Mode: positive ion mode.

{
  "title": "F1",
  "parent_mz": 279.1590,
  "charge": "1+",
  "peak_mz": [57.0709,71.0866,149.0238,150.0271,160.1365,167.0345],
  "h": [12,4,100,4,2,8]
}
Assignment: Unknown. Retention 1051 s.

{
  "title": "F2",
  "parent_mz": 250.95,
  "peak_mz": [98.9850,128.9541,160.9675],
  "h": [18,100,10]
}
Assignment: Likely inorganic or metal-containing ion. Retention 1037 s.

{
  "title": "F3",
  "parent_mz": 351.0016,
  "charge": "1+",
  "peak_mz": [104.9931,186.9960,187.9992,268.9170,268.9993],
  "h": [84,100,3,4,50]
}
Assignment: Likely salt cluster ion: C8H12O8Na5+. Retention 1039 s.

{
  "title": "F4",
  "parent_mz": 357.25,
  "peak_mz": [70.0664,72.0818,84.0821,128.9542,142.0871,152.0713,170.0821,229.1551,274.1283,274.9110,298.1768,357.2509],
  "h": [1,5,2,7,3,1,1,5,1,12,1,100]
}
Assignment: By mass alone: 170.0821 C8H12NO3+, 152.0713 C8H10NO2+, 142.0871 C7H12NO2+, 72.0818 C4H10N+. Retention 1040 s.

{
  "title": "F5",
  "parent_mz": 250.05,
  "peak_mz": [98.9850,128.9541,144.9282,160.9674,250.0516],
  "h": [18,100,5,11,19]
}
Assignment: Likely inorganic or metal-containing ion. A better scan would help confirm this. Retention 1043 s.

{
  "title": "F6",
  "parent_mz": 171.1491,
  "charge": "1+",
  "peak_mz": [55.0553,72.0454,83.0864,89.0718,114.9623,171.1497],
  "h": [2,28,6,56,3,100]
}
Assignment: By mass alone: 89.0718 C3H9N2O+, 83.0864 C6H11+, 72.0454 C3H6NO+. Retention 1050 s.

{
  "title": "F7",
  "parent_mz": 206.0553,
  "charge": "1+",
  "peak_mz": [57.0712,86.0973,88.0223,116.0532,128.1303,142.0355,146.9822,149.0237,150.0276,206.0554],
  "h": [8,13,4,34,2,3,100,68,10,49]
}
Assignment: Unknown. Retention 1055 s.

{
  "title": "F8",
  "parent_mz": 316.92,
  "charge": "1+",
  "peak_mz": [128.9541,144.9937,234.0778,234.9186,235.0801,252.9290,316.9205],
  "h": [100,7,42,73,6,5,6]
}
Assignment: Likely inorganic or metal-containing ion. Retention 1040 s.

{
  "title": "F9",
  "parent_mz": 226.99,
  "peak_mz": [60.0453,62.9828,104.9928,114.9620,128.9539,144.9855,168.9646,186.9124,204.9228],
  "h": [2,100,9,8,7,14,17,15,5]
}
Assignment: Likely inorganic or metal-containing ion. Retention 1049 s.

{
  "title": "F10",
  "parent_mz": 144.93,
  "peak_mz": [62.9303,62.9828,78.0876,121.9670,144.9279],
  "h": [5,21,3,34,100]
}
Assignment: Likely inorganic or metal-containing ion. A better scan would help confirm this. Retention 1056 s.

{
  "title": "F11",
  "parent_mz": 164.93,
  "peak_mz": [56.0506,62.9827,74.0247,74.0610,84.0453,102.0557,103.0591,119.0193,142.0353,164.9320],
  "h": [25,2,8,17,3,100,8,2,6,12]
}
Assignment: Not annotated. Retention 1051 s.

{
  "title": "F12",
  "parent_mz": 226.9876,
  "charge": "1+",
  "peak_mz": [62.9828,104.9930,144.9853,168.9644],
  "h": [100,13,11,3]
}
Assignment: Likely salt cluster ion: C4H7O5Na4+. Retention 1038 s.

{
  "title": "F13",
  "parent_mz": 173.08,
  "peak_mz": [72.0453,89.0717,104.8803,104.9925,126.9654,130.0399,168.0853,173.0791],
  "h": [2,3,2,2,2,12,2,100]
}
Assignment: Unassigned. Retention 1048 s.

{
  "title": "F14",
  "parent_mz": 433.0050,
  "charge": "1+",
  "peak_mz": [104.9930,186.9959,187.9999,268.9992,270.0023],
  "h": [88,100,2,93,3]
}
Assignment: Likely salt cluster ion: C10H15O10Na6+. Retention 1039 s.

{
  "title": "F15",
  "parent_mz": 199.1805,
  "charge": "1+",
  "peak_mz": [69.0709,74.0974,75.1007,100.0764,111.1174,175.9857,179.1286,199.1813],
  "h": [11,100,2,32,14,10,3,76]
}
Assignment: By mass alone: 111.1174 C8H15+, 100.0764 C5H10NO+, 74.0974 C4H12N+, 69.0709 C5H9+. Retention 1054 s.

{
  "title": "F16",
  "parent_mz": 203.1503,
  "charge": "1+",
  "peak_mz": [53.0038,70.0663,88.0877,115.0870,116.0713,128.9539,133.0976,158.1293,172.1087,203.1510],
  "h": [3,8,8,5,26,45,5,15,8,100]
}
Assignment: By mass alone: 158.1293 C7H16N3O+, 133.0976 C5H13N2O2+, 116.0713 C5H10NO2+, 115.0870 C5H11N2O+, 88.0877 C3H10N3+. Retention 1058 s.

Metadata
Organism or sample type: Burkholderia_sp
Acquired on: Q Exactive
Preparation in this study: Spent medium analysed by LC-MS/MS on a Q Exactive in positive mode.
This injection: method: Q Exactive, positive mode, LC-MS/MS; strain: URHA0054; treatment: bacterial isolate incubation in plant exudates; material: spent medium
Data set: Avena isolates exudates uptake
Keywords: Avena, isolates, exudates, uptake
